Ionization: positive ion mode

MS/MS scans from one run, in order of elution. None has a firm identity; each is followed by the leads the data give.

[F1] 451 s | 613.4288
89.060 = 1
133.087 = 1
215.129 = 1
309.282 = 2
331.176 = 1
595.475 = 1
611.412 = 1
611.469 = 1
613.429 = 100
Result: Best ion formula, uncertain: C32H62NaO9+. A better scan would help confirm this.

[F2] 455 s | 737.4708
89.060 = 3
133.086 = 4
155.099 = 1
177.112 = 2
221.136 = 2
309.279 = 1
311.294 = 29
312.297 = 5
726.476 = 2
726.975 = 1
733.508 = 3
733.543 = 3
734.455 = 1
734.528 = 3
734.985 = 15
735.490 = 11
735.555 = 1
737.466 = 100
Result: By mass alone: 133.086 C6H13O3+, 89.060 C4H9O2+.

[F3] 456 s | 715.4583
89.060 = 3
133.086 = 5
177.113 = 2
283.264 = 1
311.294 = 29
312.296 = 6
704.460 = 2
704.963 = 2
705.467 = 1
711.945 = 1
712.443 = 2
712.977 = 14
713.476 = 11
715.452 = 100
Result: By mass alone: 133.086 C6H13O3+, 89.060 C4H9O2+. Possible markers: 133.086 (polyethylene glycol unit).

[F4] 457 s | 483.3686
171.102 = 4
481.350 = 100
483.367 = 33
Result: Best ion formula, uncertain: C28H51O6+. A better scan would help confirm this.

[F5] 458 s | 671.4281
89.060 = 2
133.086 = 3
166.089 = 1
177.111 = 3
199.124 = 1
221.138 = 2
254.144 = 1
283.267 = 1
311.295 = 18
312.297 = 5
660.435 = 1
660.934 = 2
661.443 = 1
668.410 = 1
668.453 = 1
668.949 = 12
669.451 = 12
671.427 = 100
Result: By mass alone: 133.086 C6H13O3+, 89.060 C4H9O2+. Possible markers: 133.086 (polyethylene glycol unit).

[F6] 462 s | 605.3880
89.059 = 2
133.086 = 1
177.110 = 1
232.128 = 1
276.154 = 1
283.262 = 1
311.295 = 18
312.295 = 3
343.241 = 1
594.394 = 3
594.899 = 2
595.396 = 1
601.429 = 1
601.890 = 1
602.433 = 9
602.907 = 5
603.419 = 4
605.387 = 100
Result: By mass alone: 133.086 C6H13O3+, 89.059 C4H9O2+.

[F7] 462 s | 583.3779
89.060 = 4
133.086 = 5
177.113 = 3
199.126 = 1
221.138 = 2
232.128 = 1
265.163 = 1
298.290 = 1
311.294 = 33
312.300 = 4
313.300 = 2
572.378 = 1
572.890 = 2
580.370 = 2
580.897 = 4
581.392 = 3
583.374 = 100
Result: By mass alone: 133.086 C6H13O3+, 89.060 C4H9O2+.

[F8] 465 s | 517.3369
89.059 = 4 "C4H9O2+"
121.098 = 1
133.085 = 4 "C6H13O3+"
177.113 = 2
219.124 = 1
241.142 = 1
242.145 = 1
267.270 = 2
310.282 = 1
311.247 = 2
311.294 = 26 "C20H39O2+"
312.296 = 5
313.279 = 1
497.387 = 2
515.314 = 1
515.358 = 1
515.394 = 1
517.335 = 100 "C27H49O9+ (precursor)"
Result: Best ion formula, uncertain: C27H49O9+. A better scan would help confirm this. Estimated probability 0.86.

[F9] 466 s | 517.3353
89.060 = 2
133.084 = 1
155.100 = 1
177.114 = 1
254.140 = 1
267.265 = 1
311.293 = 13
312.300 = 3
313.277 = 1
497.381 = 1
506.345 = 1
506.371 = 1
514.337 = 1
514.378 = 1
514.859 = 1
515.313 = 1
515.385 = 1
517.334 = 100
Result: Best ion formula, uncertain: C27H49O9+. A better scan would help confirm this.

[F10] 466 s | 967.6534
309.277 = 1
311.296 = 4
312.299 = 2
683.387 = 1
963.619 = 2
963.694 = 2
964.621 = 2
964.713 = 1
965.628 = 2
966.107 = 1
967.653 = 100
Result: Best ion formula, uncertain: C48H96NaO17+. This ion alone may not settle the call.

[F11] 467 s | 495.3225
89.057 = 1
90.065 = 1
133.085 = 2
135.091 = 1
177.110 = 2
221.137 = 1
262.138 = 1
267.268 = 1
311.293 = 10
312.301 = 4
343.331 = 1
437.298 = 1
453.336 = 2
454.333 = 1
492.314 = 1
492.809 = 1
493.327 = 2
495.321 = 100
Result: By mass alone: 135.091 C8H11N2+.

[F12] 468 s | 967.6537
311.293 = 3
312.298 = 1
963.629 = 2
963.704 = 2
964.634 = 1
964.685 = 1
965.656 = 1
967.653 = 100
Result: Best ion formula, uncertain: C48H96NaO17+. This ion alone may not settle the call.

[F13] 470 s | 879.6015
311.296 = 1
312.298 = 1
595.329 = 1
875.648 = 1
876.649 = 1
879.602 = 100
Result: Best ion formula, uncertain: C44H88NaO15+. This ion alone may not settle the call.

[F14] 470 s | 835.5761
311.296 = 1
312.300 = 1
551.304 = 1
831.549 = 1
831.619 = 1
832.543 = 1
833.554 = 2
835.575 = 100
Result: Best ion formula, uncertain: C42H84NaO14+. This ion alone may not settle the call.

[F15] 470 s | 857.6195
89.058 = 7
133.085 = 8 "C6H13O3+"
177.113 = 4
311.295 = 100 "C20H39O2+"
312.297 = 21
855.549 = 4
857.617 = 15 "C44H89O15+ (precursor)"
Result: Best ion formula, uncertain: C44H89O15+. This ion alone may not settle the call. Estimated probability 0.73.

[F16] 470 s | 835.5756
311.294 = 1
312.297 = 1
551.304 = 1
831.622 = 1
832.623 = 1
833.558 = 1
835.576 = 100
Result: Best ion formula, uncertain: C42H84NaO14+. This ion alone may not settle the call.

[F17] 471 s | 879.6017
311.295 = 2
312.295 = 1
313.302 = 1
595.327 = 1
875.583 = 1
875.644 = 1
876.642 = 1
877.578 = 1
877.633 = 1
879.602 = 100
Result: Best ion formula, uncertain: C44H88NaO15+. This ion alone may not settle the call.

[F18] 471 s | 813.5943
89.059 = 5 "C4H9O2+"
133.084 = 6
177.111 = 5
311.295 = 100 "C20H39O2+"
312.298 = 20
313.303 = 3
813.594 = 16 "C42H85O14+ (precursor)"
Result: [M+H]+ of C42H84O14; a weak lead is CCCCCCCCCCCCCCCCCC(=O)OCCOCCOCCOCCOCCOCCOCCOCCOCCOCCOCCOCCO or something close to it. Estimated probability 0.68.
Ranked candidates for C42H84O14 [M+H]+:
68% CCCCCCCCCCCCCCCCCC(=O)OCCOCCOCCOCCOCCOCCOCCOCCOCCOCCOCCOCCO
32% other

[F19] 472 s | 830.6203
89.061 = 5 "C4H9O2+"
133.084 = 8
177.110 = 4
311.295 = 100 "C20H39O2+"
312.297 = 22
551.305 = 6
769.568 = 8 "C40H81O13+ (C2H7NO lost)"
827.547 = 24
828.553 = 10
830.621 = 38 "C42H88NO14+ (precursor)"
Result: [M+NH4]+ of C42H84O14; a weak lead is CCCCCCCCCCCCCCCCCC(=O)OCCOCCOCCOCCOCCOCCOCCOCCOCCOCCOCCOCCO or something close to it. A better scan would help confirm this. Estimated probability 0.62.
Ranked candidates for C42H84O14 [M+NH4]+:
62% CCCCCCCCCCCCCCCCCC(=O)OCCOCCOCCOCCOCCOCCOCCOCCOCCOCCOCCOCCO
38% other

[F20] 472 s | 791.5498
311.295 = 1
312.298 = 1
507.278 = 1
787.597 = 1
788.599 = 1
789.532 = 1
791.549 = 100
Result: Ion formula C40H80NaO13+; adduct and structure open. This ion alone may not settle the call.

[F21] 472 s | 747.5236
311.294 = 1 "C20H39O2+"
312.296 = 1
463.252 = 1 "C20H40NaO10+"
747.523 = 100 "C38H76NaO12+ (precursor)"
Result: [M+Na]+ of C38H76O12; a weak lead is CCCCCCCCCCCCCCCCCC(=O)OCCOCCOCCOCCOCCOCCOCCOCCOCCOCCO or something close to it. Estimated probability 0.51.
Ranked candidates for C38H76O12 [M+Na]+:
51% CCCCCCCCCCCCCCCCCC(=O)OCCOCCOCCOCCOCCOCCOCCOCCOCCOCCO
49% other

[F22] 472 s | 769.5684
89.060 = 4
133.085 = 8
177.112 = 4
311.294 = 100 "C20H39O2+"
312.298 = 22
769.565 = 14 "C40H81O13+ (precursor)"
Result: [M+H]+ of C40H80O13; a weak lead is CCCCCCCCCCCCCCCCCC(=O)OCCOCCOCCOCCOCCOCCOCCOCCOCCOCCOCCO or something close to it. Estimated probability 0.66.
Ranked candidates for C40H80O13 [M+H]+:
66% CCCCCCCCCCCCCCCCCC(=O)OCCOCCOCCOCCOCCOCCOCCOCCOCCOCCOCCO
34% other

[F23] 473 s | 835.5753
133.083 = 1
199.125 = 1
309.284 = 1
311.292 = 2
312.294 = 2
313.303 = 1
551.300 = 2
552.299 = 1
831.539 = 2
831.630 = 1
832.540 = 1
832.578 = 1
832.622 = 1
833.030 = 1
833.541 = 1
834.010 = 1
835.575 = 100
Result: Ion formula C42H84NaO14+; adduct and structure open. This ion alone may not settle the call.

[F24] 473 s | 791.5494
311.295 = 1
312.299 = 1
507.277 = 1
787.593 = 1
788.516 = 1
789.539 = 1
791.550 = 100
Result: Ion formula C40H80NaO13+; adduct and structure open. This ion alone may not settle the call.

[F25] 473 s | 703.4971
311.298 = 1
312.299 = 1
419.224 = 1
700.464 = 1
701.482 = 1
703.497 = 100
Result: C36H72NaO11+; most likely C36H72O11 as [M+Na]+. No structure assigned.
